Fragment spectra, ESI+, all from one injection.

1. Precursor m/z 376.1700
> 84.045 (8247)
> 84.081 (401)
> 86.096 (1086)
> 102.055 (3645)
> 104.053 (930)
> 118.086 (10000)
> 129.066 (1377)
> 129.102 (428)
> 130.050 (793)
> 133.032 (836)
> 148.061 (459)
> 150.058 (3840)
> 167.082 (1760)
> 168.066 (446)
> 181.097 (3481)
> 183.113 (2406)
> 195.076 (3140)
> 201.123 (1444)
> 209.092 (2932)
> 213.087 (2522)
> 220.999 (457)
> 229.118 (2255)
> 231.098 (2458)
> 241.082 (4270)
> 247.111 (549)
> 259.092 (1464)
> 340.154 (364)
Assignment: Tentatively Glu-Glu-Val, CC(C)C(NC(=O)C(CCC(=O)O)NC(=O)C(N)CCC(=O)O)C(=O)O or a related isomer (C15H25N3O8, [M+H]+). (p = 0.54). RT 34 s.
Possible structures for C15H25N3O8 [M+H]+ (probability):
  Glu-Glu-Val, CC(C)C(NC(=O)C(CCC(=O)O)NC(=O)C(N)CCC(=O)O)C(=O)O 0.54
  not listed 0.46
Fragment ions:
  259.092 = C10H15N2O6+ loss of C5H11NO2
  241.082 = C10H13N2O5+ loss of C5H13NO3
  231.098 = C9H15N2O5+ loss of C6H11NO3
  229.118 = C10H17N2O4+ loss of C5H9NO4
  213.087 = C9H13N2O4+ loss of C6H13NO4
  209.092 = C10H13N2O3+ loss of C5H13NO5
  201.123 = C9H17N2O3+ loss of C6H9NO5
  195.076 = C9H11N2O3+ loss of C6H15NO5
  183.113 = C9H15N2O2+ loss of C6H11NO6
  181.097 = C9H13N2O2+ loss of C6H13NO6
  168.066 = C8H10NO3+
  167.082 = C8H11N2O2+
  148.061 = C5H10NO4+
  130.050 = C5H8NO3+
  129.102 = C6H13N2O+
  129.066 = C5H9N2O2+
  118.086 = C5H12NO2+
  102.055 = C4H8NO2+
  86.096 = C5H12N+
  84.081 = C5H10N+
  84.045 = C4H6NO+

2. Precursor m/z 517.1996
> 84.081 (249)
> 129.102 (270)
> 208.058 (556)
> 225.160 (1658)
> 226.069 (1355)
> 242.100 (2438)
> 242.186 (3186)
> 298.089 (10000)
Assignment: Ion C20H34N2NaO12+, likely [M+Na]+ of C20H34N2O12; structure open. (p = 0.71). RT 35 s.
Fragment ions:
  298.089 = C11H17NNaO7+
  242.100 = C9H17NNaO5+
  226.069 = C8H13NNaO5+
  225.160 = C12H21N2O2+
  208.058 = C8H11NNaO4+

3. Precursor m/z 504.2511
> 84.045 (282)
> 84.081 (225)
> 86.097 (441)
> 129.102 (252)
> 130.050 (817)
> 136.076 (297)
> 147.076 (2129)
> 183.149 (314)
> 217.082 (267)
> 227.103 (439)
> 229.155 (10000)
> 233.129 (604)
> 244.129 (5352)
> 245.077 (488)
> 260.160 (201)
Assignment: Small ions: 147.076 C5H11N2O3+, 130.050 C5H8NO3+. RT 38 s.

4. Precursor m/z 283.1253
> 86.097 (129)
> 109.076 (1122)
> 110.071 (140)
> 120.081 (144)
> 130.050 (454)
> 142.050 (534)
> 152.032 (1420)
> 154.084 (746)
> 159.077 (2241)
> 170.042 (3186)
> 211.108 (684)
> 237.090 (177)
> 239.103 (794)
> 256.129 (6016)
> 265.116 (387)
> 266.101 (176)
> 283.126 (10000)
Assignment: Best ion formula, uncertain: C11H20N2NaO5+. (p = 0.59). RT 44 s.
Fragment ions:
  283.126 = C11H20N2NaO5+ precursor
  265.116 = C11H18N2NaO4+ loss of H2O
  211.108 = C10H15N2O3+ loss of CH5NaO2
  170.042 = C5H9NNaO4+ loss of C6H11NO
  159.077 = C6H11N2O3+ loss of C5H9NaO2
  154.084 = C6H13NNaO2+ loss of C5H7NO3
  152.032 = C5H7NNaO3+ loss of C6H13NO2
  142.050 = C6H8NO3+ loss of C5H12NNaO2
  130.050 = C5H8NO3+ loss of C6H12NNaO2
  109.076 = C6H9N2+ loss of C5H11NaO5

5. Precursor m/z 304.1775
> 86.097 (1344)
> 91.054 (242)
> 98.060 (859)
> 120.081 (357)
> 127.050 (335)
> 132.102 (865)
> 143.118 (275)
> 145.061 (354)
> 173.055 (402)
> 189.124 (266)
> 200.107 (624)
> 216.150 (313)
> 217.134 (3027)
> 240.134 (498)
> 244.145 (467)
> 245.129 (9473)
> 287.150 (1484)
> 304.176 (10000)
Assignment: Likely N=C(N)NCCCC1NC(=O)C(Cc2ccccc2)NC1=O or a close isomer (C15H21N5O2, [M+H]+). (p = 0.72). RT 62 s.
Possible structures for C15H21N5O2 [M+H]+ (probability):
  N=C(N)NCCCC1NC(=O)C(Cc2ccccc2)NC1=O 0.72
  not listed 0.28
Fragment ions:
  304.176 = C15H22N5O2+ precursor
  287.150 = C15H19N4O2+ loss of NH3
  245.129 = C14H17N2O2+ loss of CH5N3
  244.145 = C14H18N3O+ loss of CH4N2O
  217.134 = C13H17N2O+ loss of C2H5N3O
  200.107 = C13H14NO+ loss of C2H8N4O
  132.102 = C6H14NO2+ loss of C9H8N4
  98.060 = C5H8NO+
  86.097 = C5H12N+

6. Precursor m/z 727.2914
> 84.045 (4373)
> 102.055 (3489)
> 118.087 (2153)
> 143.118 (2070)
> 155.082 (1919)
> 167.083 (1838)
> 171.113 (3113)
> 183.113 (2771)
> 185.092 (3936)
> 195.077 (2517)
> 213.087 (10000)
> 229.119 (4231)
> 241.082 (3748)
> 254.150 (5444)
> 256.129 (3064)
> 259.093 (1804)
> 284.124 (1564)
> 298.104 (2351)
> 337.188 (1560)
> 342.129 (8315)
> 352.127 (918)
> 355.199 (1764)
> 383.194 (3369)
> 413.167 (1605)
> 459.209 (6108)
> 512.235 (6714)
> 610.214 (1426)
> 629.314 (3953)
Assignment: Ion C27H48N6O15P+, likely [M+H]+ of C27H47N6O15P; structure open. Likely class: Carboxylic acids and derivatives. (p = 0.83). RT 100 s.
Possible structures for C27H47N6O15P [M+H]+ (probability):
  CC(NC(=O)C(N)C(C)C)C(=O)NC(C(=O)NC(CCC(=O)O)C(=O)NC(CCC(=O)O)C(=O)NC(C(=O)O)C(C)C)C(C)OP(=O)(O)O (in silico) 0.13
  not listed 0.87
Fragment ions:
  629.314 = C27H45N6O11+ loss of H3PO4
  383.194 = C15H32N2O7P+
  352.127 = C12H23N3O7P+
  342.129 = C14H20N3O7+
  284.124 = C12H18N3O5+
  256.129 = C11H18N3O4+
  254.150 = C12H20N3O3+
  229.119 = C10H17N2O4+
  195.077 = C9H11N2O3+
  183.113 = C9H15N2O2+
  171.113 = C8H15N2O2+
  167.083 = C6H16O3P+
  155.082 = C7H11N2O2+
  143.118 = C7H15N2O+
  118.087 = C5H12NO2+
  102.055 = C4H8NO2+
  84.045 = C4H6NO+

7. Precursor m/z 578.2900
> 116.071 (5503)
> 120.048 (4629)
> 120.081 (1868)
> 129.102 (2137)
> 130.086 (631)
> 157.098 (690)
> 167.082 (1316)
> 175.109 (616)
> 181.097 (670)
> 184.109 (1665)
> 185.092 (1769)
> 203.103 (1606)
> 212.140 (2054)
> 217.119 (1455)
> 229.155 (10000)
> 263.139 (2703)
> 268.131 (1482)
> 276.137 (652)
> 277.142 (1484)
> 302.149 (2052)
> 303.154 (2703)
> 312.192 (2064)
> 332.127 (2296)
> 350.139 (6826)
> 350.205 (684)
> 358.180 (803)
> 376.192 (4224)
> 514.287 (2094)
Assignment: Small ions: 167.082 C8H11N2O2+, 157.098 C7H13N2O2+, 130.086 C6H12NO2+, 129.102 C6H13N2O+, 120.081 C8H10N+, 116.071 C5H10NO2+. Ranked ion formulas (unconfirmed): C29H44N3O7S+, score 0.12. RT 106 s.

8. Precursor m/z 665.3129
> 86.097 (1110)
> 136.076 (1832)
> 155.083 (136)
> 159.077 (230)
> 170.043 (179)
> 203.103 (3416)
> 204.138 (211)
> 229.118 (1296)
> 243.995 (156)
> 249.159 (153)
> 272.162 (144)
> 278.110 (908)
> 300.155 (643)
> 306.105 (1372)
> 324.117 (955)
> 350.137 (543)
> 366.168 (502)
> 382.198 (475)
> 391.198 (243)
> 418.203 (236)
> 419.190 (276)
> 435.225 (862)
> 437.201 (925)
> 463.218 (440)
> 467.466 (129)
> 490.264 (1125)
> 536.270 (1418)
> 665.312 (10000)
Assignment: Ion C30H45N6O11+, likely [M+H]+ of C30H44N6O11; structure open. This scan alone may not settle the call. (p = 0.86). RT 111 s.
Possible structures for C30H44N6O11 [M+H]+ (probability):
  CC(C)CC(N)C(=O)NC(CC(=O)O)C(=O)NC(C)C(=O)NC(Cc1ccc(O)cc1)C(=O)N1CCCC1C(=O)NC(CO)C(=O)O (in silico) 0.14
  not listed 0.86
Fragment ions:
  665.312 = C30H45N6O11+ precursor
  490.264 = C23H40NO10+ loss of C7H5N5O
  437.201 = C19H33O11+
  435.225 = C21H31N4O6+
  418.203 = C14H32N3O11+
  391.198 = C19H27N4O5+
  382.198 = C18H28N3O6+
  306.105 = C9H16N5O7+
  300.155 = C13H22N3O5+
  278.110 = C8H16N5O6+
  229.118 = C10H17N2O4+
  204.138 = C13H18NO+
  203.103 = C8H15N2O4+
  159.077 = C6H11N2O3+
  136.076 = C8H10NO+
  86.097 = C5H12N+

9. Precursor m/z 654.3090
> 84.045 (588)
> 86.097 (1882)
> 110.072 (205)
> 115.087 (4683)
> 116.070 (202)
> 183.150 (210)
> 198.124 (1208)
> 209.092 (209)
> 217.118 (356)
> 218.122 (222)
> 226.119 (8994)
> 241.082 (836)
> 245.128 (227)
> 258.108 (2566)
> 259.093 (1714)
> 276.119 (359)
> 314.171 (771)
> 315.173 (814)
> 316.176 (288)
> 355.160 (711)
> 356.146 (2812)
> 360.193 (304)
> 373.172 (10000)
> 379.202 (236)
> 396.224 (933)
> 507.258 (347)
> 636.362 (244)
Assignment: Ion C28H44N7O11+, likely [M+H]+ of C28H43N7O11; structure open. (p = 0.84). RT 122 s.
Fragment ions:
  373.172 = C15H25N4O7+
  314.171 = C14H24N3O5+
  259.093 = C10H15N2O6+
  258.108 = C10H16N3O5+
  241.082 = C10H13N2O5+
  226.119 = C10H16N3O3+
  198.124 = C9H16N3O2+
  115.087 = C5H11N2O+
  86.097 = C5H12N+
  84.045 = C4H6NO+

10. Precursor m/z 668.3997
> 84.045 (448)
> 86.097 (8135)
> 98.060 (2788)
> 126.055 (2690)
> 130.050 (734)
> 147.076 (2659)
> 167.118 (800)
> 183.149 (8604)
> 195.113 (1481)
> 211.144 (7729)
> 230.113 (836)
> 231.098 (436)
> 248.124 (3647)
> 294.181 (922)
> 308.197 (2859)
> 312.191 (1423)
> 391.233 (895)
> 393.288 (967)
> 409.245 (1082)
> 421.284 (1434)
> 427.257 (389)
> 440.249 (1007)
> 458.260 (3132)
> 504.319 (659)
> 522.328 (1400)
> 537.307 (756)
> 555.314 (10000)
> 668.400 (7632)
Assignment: Tentatively CCC(C)C(N)C(=O)N1CCCC1C(=O)N1CCCC1C(=O)NC(CC(C)C)C(=O)NC(C(=O)NC(CCC(N)=O)C(=O)O)C(C)O or a related isomer (C31H53N7O9, [M+H]+). (p = 0.52). RT 129 s.
Possible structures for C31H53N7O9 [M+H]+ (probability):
  CCC(C)C(N)C(=O)N1CCCC1C(=O)N1CCCC1C(=O)NC(CC(C)C)C(=O)NC(C(=O)NC(CCC(N)=O)C(=O)O)C(C)O 0.24
  not listed 0.76
Fragment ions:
  668.400 = C31H54N7O9+ precursor
  555.314 = C25H43N6O8+ loss of C6H11NO
  522.328 = C26H44N5O6+ loss of C5H10N2O3
  504.319 = C26H42N5O5+ loss of C5H12N2O4
  458.260 = C20H36N5O7+
  440.249 = C20H34N5O6+
  409.245 = C20H33N4O5+
  312.191 = C13H24N6O3+•
  308.197 = C16H26N3O3+
  294.181 = C15H24N3O3+
  248.124 = C9H18N3O5+
  230.113 = C9H16N3O4+
  211.144 = C11H19N2O2+
  195.113 = C10H15N2O2+
  183.149 = C10H19N2O+
  167.118 = C9H15N2O+
  147.076 = C5H11N2O3+
  130.050 = C5H8NO3+
  126.055 = C6H8NO2+
  98.060 = C5H8NO+
  86.097 = C5H12N+
  84.045 = C4H6NO+

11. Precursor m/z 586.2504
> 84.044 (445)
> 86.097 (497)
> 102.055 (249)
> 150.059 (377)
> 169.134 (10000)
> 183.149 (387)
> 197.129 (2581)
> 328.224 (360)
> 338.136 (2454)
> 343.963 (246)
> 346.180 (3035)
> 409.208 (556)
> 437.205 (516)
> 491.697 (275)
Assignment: Small ions: 169.134 C9H17N2O+. Ranked ion formulas (unconfirmed): C28H36N5O9+, score 0.11. RT 135 s.

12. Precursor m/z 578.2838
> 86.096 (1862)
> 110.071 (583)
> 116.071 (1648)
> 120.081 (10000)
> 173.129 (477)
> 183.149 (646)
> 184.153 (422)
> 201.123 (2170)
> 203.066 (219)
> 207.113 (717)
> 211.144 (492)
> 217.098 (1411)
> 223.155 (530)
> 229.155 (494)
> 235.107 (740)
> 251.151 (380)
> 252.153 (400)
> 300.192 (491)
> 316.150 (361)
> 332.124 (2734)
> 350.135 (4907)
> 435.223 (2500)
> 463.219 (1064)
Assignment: Best ion formula, uncertain: C27H40N5O9+. The call may need more than this one scan. (p = 0.64). RT 144 s.
Fragment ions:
  463.219 = C22H31N4O7+ loss of C5H9NO2
  435.223 = C21H31N4O6+ loss of C6H9NO3
  350.135 = C16H20N3O6+
  332.124 = C16H18N3O5+
  300.192 = C14H26N3O4+
  235.107 = C12H15N2O3+
  229.155 = C11H21N2O3+
  223.155 = C11H19N4O+
  217.098 = C12H13N2O2+
  211.144 = C11H19N2O2+
  207.113 = C11H15N2O2+
  201.123 = C9H17N2O3+
  183.149 = C10H19N2O+
  173.129 = C8H17N2O2+
  120.081 = C8H10N+
  116.071 = C5H10NO2+
  110.071 = C5H8N3+
  86.096 = C5H12N+

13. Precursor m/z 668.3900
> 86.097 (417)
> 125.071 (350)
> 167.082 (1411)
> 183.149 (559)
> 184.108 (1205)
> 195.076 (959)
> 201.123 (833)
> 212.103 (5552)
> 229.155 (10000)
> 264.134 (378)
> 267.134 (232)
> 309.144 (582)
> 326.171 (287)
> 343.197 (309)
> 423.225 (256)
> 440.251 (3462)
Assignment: Small ions: 167.082 C8H11N2O2+. Ranked ion formulas (unconfirmed): C37H54N3O8+, score 0.42. RT 145 s.

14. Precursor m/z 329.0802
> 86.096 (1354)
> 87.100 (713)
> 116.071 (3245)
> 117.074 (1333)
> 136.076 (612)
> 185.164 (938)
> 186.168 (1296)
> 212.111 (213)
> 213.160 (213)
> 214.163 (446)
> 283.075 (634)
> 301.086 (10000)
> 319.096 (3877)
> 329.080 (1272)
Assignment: Losses from the precursor: CO to 301.086. Small ions: 136.076 C8H10NO+, 116.071 C5H10NO2+, 86.096 C5H12N+. RT 146 s.

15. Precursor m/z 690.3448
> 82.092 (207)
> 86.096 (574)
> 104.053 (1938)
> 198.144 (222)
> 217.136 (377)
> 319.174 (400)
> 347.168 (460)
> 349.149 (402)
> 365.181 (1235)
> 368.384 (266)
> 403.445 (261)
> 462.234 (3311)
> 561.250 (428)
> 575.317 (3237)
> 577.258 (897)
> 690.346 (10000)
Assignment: Ion C30H49N7NaO10+, likely [M+Na]+ of C30H49N7O10; structure open. This scan alone may not settle the call. (p = 0.87). RT 148 s.
Fragment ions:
  690.346 = C30H49N7NaO10+ precursor
  577.258 = C24H38N6NaO9+ loss of C6H11NO
  575.317 = C26H44N6NaO7+ loss of C4H5NO3
  86.096 = C5H12N+

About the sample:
Organism: Bacillus subtilis
MS platform: Q Exactive
Preparation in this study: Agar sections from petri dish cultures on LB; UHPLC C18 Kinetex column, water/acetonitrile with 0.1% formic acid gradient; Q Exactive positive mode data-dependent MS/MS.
Time: 96 h
Medium: LB agar
Genotype: wild type
Project: Pseud Bac timecourse 2
